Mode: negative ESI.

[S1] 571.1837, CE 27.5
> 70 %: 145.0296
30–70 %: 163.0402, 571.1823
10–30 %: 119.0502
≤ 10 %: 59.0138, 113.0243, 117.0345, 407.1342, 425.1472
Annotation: Tentative formulas, best first: C29H31O12- (97% of fragment height). Low-mass fragments fit 113.0243 C5H5O3-.

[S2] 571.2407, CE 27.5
> 70 %: 197.0457 [C9H9O5-], 571.2411 [C27H39O13- (precursor)]
30–70 %: 72.9930 [C2HO3-], 179.0350 [C9H7O4-]
10–30 %: 59.0139 [C2H3O2-], 87.0087 [C3H3O3-], 89.0244 [C3H5O3-], 123.0451 [C7H7O2-], 135.0454 [C8H7O2-], 203.1447 [C14H19O-]
≤ 10 %: 71.0138 [C3H3O2-], 85.0297, 99.0085, 101.0242 [C4H5O3-], 113.0248, 119.0347, 134.0370, 179.0574, 187.1119, 193.0510 [C10H9O4-], 206.9846, 263.0767, 271.1346, 341.0889 [C15H17O9-], 349.2013, 401.1098
Annotation: Best ion formula, uncertain: C27H39O13-. Estimated probability 0.62.

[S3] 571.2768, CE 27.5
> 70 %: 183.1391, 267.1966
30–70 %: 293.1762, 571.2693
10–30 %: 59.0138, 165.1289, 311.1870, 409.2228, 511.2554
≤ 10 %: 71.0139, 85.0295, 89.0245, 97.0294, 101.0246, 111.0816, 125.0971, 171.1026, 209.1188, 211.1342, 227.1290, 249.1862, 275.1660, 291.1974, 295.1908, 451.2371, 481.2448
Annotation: Tentative formulas, best first: C28H43O12- (96% of fragment height). If right, neutral C28H44O12, [M-H]-. Assuming C28H43O12-: peaks explained: 511.2554 C26H39O10-, 409.2228 C22H33O7-, 311.1870 C17H27O5-, 293.1762 C17H25O4-, 267.1966 C16H27O3-, 249.1862 C16H25O2-, 227.1290 C12H19O4-, 183.1391 C11H19O2-, 165.1289 C11H17O-, 101.0246 C4H5O3-, 89.0245 C3H5O3-, 71.0139 C3H3O2-, 59.0138 C2H3O2-. Neutral losses: C2H4O2 to 511.2554, C6H10O5 to 409.2228.

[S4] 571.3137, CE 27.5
> 70 %: 59.0138 [C2H3O2-]
10–30 %: 71.0137 [C3H3O2-], 89.0243 [C3H5O3-], 134.0375 [C8H6O2-•], 193.0505 [C10H9O4-], 511.2930 [C27H43O9- loss of C2H4O2]
≤ 10 %: 101.0244 [C4H5O3-], 113.0244 [C5H5O3-], 119.0347 [C4H7O4-], 127.0401 [C6H7O3-], 145.0296 [C9H5O2-], 155.0356, 160.0171, 175.0409 [C10H7O3-], 179.0560, 571.3134 [C29H47O11- (precursor)]
Annotation: Best ion formula, uncertain: C29H47O11-. Estimated probability 0.71.

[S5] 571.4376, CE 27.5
> 70 %: 277.2172 [C18H29O2-], 571.4374 [C36H59O5- (precursor)]
30–70 %: 61.9883, 293.2123 [C18H29O3-]
10–30 %: 311.2224 [C18H31O4-]
≤ 10 %: 89.0196, 98.0965, 183.1385 [C11H19O2-], 275.2019 [C18H27O2-], 295.2231, 341.2425
Annotation: Best ion formula, uncertain: C36H59O5-. Estimated probability 0.86.

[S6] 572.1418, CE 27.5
> 70 %: 350.0674 [C19H12NO6-]
30–70 %: 59.0139 [C2H3O2-]
10–30 %: 321.0648 [C18H11NO5-•], 322.0729 [C18H12NO5-]
≤ 10 %: 159.0453, 292.0620 [C17H10NO4-], 293.0699, 294.0781 [C17H12NO4-], 572.1434 [C27H26NO13- (precursor)]
Annotation: Best ion formula, uncertain: C27H26NO13-. Estimated probability 0.73.

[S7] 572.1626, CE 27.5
> 70 %: 113.0244 [C5H5O3-]
Annotation: Best ion formula, uncertain: C24H30NO15-. Estimated probability 0.51.

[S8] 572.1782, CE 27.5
> 70 %: 572.1785 [C28H30NO12- (precursor)]
30–70 %: 142.0663 [C10H8N-], 186.0562 [C11H8NO2-], 204.0667 [C11H10NO3-], 366.1198 [C17H20NO8-]
10–30 %: 164.0482 [C9H8O3-•], 190.0271 [C10H6O4-•], 205.0508 [C11H9O4-], 223.0614 [C11H11O5-]
≤ 10 %: 59.0138 [C2H3O2-], 61.9882, 71.0137 [C3H3O2-], 89.0242 [C3H5O3-], 101.0245 [C4H5O3-], 113.0245, 116.0502, 119.0350, 119.0502, 145.0297 [C9H5O2-], 146.0327, 149.0241 [C8H5O3-], 158.0613 [C10H8NO-], 163.0395, 191.0356, 206.0586, 221.0819, 246.0771, 265.0718 [C13H13O6-], 336.8649
Annotation: Best ion formula, uncertain: C28H30NO12-. Estimated probability 0.60.

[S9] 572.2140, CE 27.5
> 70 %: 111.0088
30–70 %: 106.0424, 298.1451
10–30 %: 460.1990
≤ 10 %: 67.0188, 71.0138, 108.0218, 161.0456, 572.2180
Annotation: Tentative formulas, best first: C29H34NO11- (100% of fragment height). If right, neutral C29H35NO11, [M-H]-. Assuming C29H34NO11-: peaks explained: 460.1990 C24H30NO8-, 298.1451 C18H20NO3-, 161.0456 C6H9O5-, 111.0088 C5H3O3-, 67.0188 C4H3O-.

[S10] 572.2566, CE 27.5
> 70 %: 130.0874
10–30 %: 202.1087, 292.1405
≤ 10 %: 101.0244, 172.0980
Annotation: Tentative formulas, best first: C23H42NO15- (96% of fragment height). Assuming C23H42NO15-: peaks explained: 292.1405 C12H22NO7-, 202.1087 C9H16NO4-, 130.0874 C6H12NO2-, 101.0244 C4H5O3-.

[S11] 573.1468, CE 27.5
> 70 %: 191.0562 [C7H11O6-]
10–30 %: 59.0138 [C2H3O2-], 133.0506 [C5H9O4-], 353.0883 [C16H17O9-]
≤ 10 %: 103.0036 [C3H3O4-], 175.0612 [C7H11O5-]
Annotation: Best ion formula, uncertain: C24H29O16-. Estimated probability 0.52.

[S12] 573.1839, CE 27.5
> 70 %: 197.0457 [C9H9O5-]
30–70 %: 72.9931 [C2HO3-], 135.0453 [C8H7O2-], 179.0351 [C9H7O4-]
10–30 %: 123.0452 [C7H7O2-]
Annotation: Likely formula C25H34O15 ([M-H]-, ion C25H33O15-). Estimated probability 0.73.

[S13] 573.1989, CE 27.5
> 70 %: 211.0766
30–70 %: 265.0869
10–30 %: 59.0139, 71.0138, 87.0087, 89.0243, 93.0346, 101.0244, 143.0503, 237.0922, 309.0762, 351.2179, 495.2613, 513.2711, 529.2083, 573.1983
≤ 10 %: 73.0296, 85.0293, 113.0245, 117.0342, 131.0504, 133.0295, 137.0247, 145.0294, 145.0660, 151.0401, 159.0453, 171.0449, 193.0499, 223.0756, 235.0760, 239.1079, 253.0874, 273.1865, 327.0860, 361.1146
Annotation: Tentative formulas, best first: C29H33O12- (84% of fragment height). Neutral losses: CO2 to 529.2083. Low-mass fragments fit 113.0245 C5H5O3-, 101.0244 C4H5O3-, 93.0346 C6H5O-, 89.0243 C3H5O3-, 87.0087 C3H3O3-, 71.0138 C3H3O2-, 59.0139 C2H3O2-. Often a marker: 93.0346 (phenolate); isomers are possible.

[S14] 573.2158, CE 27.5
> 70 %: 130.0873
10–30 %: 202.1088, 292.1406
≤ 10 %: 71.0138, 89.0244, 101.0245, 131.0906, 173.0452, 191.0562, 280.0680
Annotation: Tentative formulas, best first: C21H37N2O16- (91% of fragment height). Assuming C21H37N2O16-: peaks explained: 292.1406 C12H22NO7-, 280.0680 C9H14NO9-, 202.1088 C9H16NO4-, 191.0562 C7H11O6-, 130.0873 C6H12NO2-, 101.0245 C4H5O3-.

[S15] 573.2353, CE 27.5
> 70 %: 165.0556 [C9H9O3-]
30–70 %: 150.0321 [C8H6O3-•], 166.0636 [C9H10O3-•], 195.0661 [C10H11O4-], 513.2720, 525.2136 [C29H33O9- loss of CH4O2]
10–30 %: 59.0138 [C2H3O2-], 71.0137 [C3H3O2-], 87.0086 [C3H3O3-], 89.0244 [C3H5O3-], 101.0244 [C4H5O3-], 149.0245 [C8H5O3-], 164.0479 [C9H8O3-•], 181.0871 [C10H13O3-], 314.1163 [C18H18O5-•], 329.1397 [C19H21O5-], 343.1192 [C19H19O6-], 483.2610, 573.2351 [C30H37O11- (precursor)]
≤ 10 %: 85.0292, 113.0245 [C5H5O3-], 121.0295 [C7H5O2-], 159.0288, 161.0455, 180.0426, 273.1865, 285.0778, 313.1083 [C18H17O5-], 329.1037, 351.2180, 353.9360, 377.1599 [C20H25O7- loss of C10H12O4], 391.1398 [C20H23O8- loss of C10H14O3], 423.2368
Annotation: Tentatively COc1cc(C(O)C(CO)Oc2ccc(C(O)C(CO)Oc3ccc(CCCO)cc3OC)cc2OC)ccc1O (C30H38O11, [M-H]-). Likely class: Dibenzylbutane lignans. Estimated probability 0.67.
Candidates for C30H38O11 [M-H]-, with the chance of each: COc1cc(C(O)C(CO)Oc2ccc(C(O)C(CO)Oc3ccc(CCCO)cc3OC)cc2OC)ccc1O (0.67); something else (0.33)

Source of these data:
Species named by the depositors: Coptis chinensis
Mass spectrometer: Q Exactive
Dataset: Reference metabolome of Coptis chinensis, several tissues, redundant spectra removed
